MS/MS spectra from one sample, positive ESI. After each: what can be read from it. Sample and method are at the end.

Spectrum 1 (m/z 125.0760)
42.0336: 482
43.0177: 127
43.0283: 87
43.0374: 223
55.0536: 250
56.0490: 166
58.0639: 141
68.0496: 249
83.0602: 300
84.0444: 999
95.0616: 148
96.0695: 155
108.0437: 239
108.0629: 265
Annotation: No confident formula. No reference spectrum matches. It comes off at 25.6 min.

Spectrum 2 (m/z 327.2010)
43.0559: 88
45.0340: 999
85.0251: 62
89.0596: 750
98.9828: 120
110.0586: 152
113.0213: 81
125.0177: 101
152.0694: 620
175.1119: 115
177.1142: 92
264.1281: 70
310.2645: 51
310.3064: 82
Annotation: Tentatively heptaethylene glycol, OCCOCCOCCOCCOCCOCCOCCO (C14H30O8, [M+H]+). This ion alone may not settle the call. It comes off at 26.8 min.
Peak formulas, by exact mass: 45.0340 = C2H5O+; 89.0596 = C4H9O2+; 175.1119 = C12H15O+

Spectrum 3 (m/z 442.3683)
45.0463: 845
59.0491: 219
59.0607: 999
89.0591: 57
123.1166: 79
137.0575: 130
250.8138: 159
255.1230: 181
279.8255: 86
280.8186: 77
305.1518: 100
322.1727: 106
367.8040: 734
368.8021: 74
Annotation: Fragments with one fitting formula: 123.1166 C9H15+, 89.0591 C4H9O2+, 59.0607 C2H7N2+, 59.0491 C3H7O+. No confident formula. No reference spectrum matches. It comes off at 27.9 min.

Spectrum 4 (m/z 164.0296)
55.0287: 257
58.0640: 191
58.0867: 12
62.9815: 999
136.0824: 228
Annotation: No confident formula. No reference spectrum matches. It comes off at 29.3 min.

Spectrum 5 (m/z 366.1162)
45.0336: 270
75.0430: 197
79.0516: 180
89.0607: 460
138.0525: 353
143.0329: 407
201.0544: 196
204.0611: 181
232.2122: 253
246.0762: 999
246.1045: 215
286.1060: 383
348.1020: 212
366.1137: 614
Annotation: Composition C15H21NNaO8+; not identified further. A better scan would help confirm this. It comes off at 31.3 min.
Peak formulas, by exact mass: 45.0336 = C2H5O+; 75.0430 = C3H7O2+; 89.0607 = C4H9O2+; 138.0525 = C5H9NNaO2+; 143.0329 = C6H7O4+; 201.0544 = C12H9O3+; 246.0762 = C13H12NO4+; 286.1060 = C14H17NNaO4+ (loss of CH4O4); 366.1137 = C15H21NNaO8+ (precursor)

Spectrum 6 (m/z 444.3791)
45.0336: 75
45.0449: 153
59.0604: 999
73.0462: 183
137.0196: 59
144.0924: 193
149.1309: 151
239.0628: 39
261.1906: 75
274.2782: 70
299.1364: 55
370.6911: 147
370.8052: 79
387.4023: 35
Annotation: Fragments with one fitting formula: 59.0604 C2H7N2+, 45.0336 C2H5O+. No confident formula. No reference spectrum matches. It comes off at 32.3 min.

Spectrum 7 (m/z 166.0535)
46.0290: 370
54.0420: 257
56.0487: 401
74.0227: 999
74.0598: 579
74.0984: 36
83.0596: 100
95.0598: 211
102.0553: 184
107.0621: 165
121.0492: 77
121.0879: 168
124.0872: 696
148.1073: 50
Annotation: [M+H]+ of C5H11NO3S; a weak lead is Methionine sulfoxide, C[S+]([O-])CCC(N)C(=O)O or something close to it. It comes off at 33.2 min.
Structure candidates, most likely first: Methionine sulfoxide, C[S+]([O-])CCC(N)C(=O)O as [M+H]+ 0.39; 2-amino-4-[hydroxy(methyl)sulfonio]butanoate, C[S+](O)CCC(N)C(=O)O as [M]+ 0.15; 2-amino-4-methylsulfanyloxybutanoic acid, CSOCCC(N)C(=O)O as [M+H]+ 0.03; not listed 0.43
Peak formulas, by exact mass: 46.0290 = CH4NO+; 56.0487 = C3H6N+; 74.0227 = C2H4NO2+ (loss of C3H8OS); 74.0598 = C3H8NO+ (loss of C2H4O2S); 102.0553 = C4H8NO2+ (loss of CH4OS)

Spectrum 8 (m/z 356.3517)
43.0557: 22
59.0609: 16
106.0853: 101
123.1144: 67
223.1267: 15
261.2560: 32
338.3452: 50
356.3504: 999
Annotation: Composition C22H46NO2+; not identified further. It comes off at 33.7 min.

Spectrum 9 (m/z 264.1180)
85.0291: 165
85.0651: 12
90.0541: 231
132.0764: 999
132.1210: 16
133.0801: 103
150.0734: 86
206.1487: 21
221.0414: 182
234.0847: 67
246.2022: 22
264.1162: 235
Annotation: Tentatively Creatine riboside, CN(CC(=O)O)C(N)=NC1OC(CO)C(O)C1O (C9H17N3O6, [M+H]+). It comes off at 33.8 min.
Structure candidates for C9H17N3O6 [M+H]+, most likely first: Creatine riboside, CN(CC(=O)O)C(N)=NC1OC(CO)C(O)C1O 0.67; not listed 0.33
Peak formulas, by exact mass: 85.0291 = C4H5O2+; 90.0541 = C3H8NO2+; 132.0764 = C4H10N3O2+; 264.1162 = C9H18N3O6+ (precursor)

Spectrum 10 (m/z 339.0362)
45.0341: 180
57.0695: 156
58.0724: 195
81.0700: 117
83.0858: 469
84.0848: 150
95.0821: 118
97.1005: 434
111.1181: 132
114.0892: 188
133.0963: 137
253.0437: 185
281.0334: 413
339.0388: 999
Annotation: Fragments with one fitting formula: 133.0963 C5H13N2O2+, 97.1005 C7H13+, 83.0858 C6H11+, 81.0700 C6H9+, 57.0695 C4H9+, 45.0341 C2H5O+. No confident formula. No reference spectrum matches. It comes off at 34.0 min.

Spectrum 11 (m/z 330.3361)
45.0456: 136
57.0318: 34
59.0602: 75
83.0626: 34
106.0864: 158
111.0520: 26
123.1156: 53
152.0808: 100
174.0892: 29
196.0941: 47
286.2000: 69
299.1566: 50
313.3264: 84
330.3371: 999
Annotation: Fragments with one fitting formula: 106.0864 C4H12NO2+, 59.0602 C2H7N2+. No confident formula. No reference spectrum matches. It comes off at 35.1 min.

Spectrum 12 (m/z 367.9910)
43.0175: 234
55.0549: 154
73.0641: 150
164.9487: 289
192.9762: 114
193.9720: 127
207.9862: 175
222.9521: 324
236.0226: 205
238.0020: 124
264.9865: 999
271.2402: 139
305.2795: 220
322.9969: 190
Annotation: Fragments with one fitting formula: 55.0549 C4H7+, 43.0175 C2H3O+. No confident formula. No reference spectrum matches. It comes off at 36.0 min.

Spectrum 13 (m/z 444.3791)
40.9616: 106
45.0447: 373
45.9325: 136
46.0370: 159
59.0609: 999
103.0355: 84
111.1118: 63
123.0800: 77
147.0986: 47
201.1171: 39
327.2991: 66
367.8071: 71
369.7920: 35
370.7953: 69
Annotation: Fragments with one fitting formula: 59.0609 C2H7N2+. Formula candidates: C24H50N3O4+, score 0.09. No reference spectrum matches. It comes off at 36.4 min.

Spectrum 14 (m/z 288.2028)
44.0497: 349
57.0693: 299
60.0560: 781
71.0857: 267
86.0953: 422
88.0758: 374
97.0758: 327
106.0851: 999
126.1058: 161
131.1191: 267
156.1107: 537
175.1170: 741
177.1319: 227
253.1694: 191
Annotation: C12H26N5O3+; most likely C12H25N5O3 as [M+H]+. No structure assigned. It comes off at 37.9 min.
Structure candidates for C12H25N5O3 [M+H]+, most likely first: isoleucylarginine, CCC(C)C(N)C(=O)NC(CCCN=C(N)N)C(=O)O 0.15; LR dipeptide, CC(C)CC(N)C(=O)NC(CCCN=C(N)N)C(=O)O 0.13; Arginylleucine, CC(C)CC(NC(=O)C(N)CCCNC(=N)N)C(=O)O 0.03; not listed 0.69
Peak formulas, by exact mass: 44.0497 = C2H6N+; 57.0693 = C4H9+; 71.0857 = C5H11+; 86.0953 = C5H12N+; 88.0758 = C4H10NO+; 97.0758 = C5H9N2+

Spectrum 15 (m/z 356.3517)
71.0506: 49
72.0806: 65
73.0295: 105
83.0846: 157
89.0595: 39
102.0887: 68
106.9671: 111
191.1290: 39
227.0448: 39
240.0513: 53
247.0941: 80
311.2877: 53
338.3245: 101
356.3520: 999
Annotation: Fragments with one fitting formula: 89.0595 C4H9O2+, 83.0846 C6H11+, 73.0295 C3H5O2+, 72.0806 C4H10N+. No confident formula. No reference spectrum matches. It comes off at 39.7 min.

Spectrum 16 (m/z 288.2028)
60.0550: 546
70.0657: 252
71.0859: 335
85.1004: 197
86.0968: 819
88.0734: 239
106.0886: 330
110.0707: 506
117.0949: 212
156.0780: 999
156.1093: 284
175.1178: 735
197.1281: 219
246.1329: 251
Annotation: C12H26N5O3+; most likely C12H25N5O3 as [M+H]+. No structure assigned. It comes off at 39.9 min.
Structure candidates for C12H25N5O3 [M+H]+, most likely first: LR dipeptide, CC(C)CC(N)C(=O)NC(CCCN=C(N)N)C(=O)O 0.12; isoleucylarginine, CCC(C)C(N)C(=O)NC(CCCN=C(N)N)C(=O)O 0.03; Arginylleucine, CC(C)CC(NC(=O)C(N)CCCNC(=N)N)C(=O)O 0.03; not listed 0.82
Peak formulas, by exact mass: 70.0657 = C4H8N+; 71.0859 = C5H11+; 85.1004 = C6H13+; 86.0968 = C5H12N+; 110.0707 = C5H8N3+; 175.1178 = C6H15N4O2+; 197.1281 = C10H17N2O2+ (loss of C2H9N3O)

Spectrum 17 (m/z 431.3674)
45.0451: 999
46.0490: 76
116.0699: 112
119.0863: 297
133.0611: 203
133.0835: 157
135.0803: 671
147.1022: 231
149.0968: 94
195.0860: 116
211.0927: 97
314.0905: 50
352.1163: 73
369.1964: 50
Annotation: Fragments with one fitting formula: 149.0968 C10H13O+, 119.0863 C9H11+, 116.0699 C5H10NO2+. No confident formula. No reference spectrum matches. It comes off at 40.4 min.

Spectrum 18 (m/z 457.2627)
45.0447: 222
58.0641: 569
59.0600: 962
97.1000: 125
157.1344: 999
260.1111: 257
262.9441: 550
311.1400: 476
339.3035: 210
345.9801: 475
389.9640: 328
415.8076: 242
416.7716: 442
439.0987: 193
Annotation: Fragments with one fitting formula: 157.1344 C8H17N2O+, 97.1000 C7H13+, 59.0600 C2H7N2+, 58.0641 C3H8N+. No confident formula. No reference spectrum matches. It comes off at 40.4 min.

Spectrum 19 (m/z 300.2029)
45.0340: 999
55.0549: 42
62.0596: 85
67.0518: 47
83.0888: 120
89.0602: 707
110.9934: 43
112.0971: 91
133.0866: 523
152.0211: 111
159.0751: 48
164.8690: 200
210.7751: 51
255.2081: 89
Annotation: Likely Hexaethylene glycol, OCCOCCOCCOCCOCCOCCO (C12H26O7, [M+NH4]+). It comes off at 40.9 min.
Structure candidates for C12H26O7 [M+NH4]+, most likely first: Hexaethylene glycol, OCCOCCOCCOCCOCCOCCO 0.87; not listed 0.13
Peak formulas, by exact mass: 45.0340 = C2H5O+; 55.0549 = C4H7+; 89.0602 = C4H9O2+; 110.9934 = CH3O6+; 133.0866 = C6H13O3+

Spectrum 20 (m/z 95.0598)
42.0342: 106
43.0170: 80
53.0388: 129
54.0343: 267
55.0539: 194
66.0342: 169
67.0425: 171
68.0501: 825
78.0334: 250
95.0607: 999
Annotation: Best ion formula, uncertain: C5H7N2+. A better scan would help confirm this. It comes off at 41.2 min.
Peak formulas, by exact mass: 42.0342 = C2H4N+ (loss of C3H3N); 53.0388 = C4H5+ (loss of CH2N2); 54.0343 = C3H4N+ (loss of C2H3N); 55.0539 = C4H7+ (loss of CN2); 66.0342 = C4H4N+ (loss of CH3N); 68.0501 = C4H6N+ (loss of HCN); 78.0334 = C5H4N+ (loss of NH3); 95.0607 = C5H7N2+ (precursor)

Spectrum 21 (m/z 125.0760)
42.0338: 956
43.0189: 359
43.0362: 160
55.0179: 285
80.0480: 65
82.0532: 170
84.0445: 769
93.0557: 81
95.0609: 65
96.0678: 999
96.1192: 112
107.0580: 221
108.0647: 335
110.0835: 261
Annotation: No confident formula. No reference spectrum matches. It comes off at 42.5 min.

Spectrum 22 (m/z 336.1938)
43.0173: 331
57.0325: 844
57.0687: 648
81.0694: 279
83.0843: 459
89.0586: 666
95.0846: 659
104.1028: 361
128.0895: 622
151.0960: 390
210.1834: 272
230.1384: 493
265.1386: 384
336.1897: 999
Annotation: Fragments with one fitting formula: 89.0586 C4H9O2+, 83.0843 C6H11+, 81.0694 C6H9+, 57.0687 C4H9+, 57.0325 C3H5O+, 43.0173 C2H3O+. No confident formula. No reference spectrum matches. It comes off at 43.1 min.

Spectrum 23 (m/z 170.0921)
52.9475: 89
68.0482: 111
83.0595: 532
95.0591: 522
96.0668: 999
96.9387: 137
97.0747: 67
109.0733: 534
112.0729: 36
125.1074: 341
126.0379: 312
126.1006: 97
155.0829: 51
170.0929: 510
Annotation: Best ion formula, uncertain: C7H12N3O2+. A better scan would help confirm this. It comes off at 44.0 min.

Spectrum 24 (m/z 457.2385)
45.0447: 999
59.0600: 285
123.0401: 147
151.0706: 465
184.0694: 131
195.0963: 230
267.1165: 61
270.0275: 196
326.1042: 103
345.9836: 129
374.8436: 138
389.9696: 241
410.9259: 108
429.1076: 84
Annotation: Fragments with one fitting formula: 59.0600 C2H7N2+. Formula candidates: C18H37N2O11+, score 0.11. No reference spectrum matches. It comes off at 44.7 min.

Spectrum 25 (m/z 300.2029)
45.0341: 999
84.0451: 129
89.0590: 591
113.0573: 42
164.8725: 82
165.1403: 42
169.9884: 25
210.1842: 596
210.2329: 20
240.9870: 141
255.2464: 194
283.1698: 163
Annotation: Best ion formula, uncertain: C12H30NO7+. This ion alone may not settle the call. It comes off at 46.1 min.
Peak formulas, by exact mass: 45.0341 = C2H5O+; 89.0590 = C4H9O2+

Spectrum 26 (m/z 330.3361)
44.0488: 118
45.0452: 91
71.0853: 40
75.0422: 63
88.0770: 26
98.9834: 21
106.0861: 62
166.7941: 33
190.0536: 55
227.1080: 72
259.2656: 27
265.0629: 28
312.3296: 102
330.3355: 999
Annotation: Composition C20H44NO2+; not identified further. It comes off at 46.5 min.

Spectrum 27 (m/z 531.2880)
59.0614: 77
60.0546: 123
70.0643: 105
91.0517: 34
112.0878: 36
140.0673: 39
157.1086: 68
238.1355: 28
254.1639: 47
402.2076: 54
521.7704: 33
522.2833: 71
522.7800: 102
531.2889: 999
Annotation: Fragments with one fitting formula: 70.0643 C4H8N+, 59.0614 C2H7N2+. No confident formula. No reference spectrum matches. It comes off at 48.4 min.

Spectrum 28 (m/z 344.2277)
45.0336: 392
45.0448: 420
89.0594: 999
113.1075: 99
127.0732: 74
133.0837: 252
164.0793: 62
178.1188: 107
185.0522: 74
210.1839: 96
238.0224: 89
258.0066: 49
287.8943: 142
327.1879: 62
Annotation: Fragments with one fitting formula: 113.1075 C6H13N2+, 89.0594 C4H9O2+, 45.0336 C2H5O+. No confident formula. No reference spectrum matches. It comes off at 48.7 min.

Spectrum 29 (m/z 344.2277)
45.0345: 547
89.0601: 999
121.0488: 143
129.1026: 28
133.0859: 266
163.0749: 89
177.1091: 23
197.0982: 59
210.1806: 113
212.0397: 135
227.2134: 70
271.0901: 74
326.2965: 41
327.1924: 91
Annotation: [M+NH4]+ of C14H30O8; probably heptaethylene glycol, OCCOCCOCCOCCOCCOCCOCCO or a near isomer. It comes off at 52.4 min.
Structure candidates for C14H30O8 [M+NH4]+, most likely first: heptaethylene glycol, OCCOCCOCCOCCOCCOCCOCCO 0.43; not listed 0.57
Peak formulas, by exact mass: 45.0345 = C2H5O+; 89.0601 = C4H9O2+; 121.0488 = C4H9O4+; 133.0859 = C6H13O3+; 163.0749 = C10H11O2+

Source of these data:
Sample origin: Homo sapiens
Mass spectrometer: 6545 Q-TOF LC/MS
Dose: 10 uL injection
Study: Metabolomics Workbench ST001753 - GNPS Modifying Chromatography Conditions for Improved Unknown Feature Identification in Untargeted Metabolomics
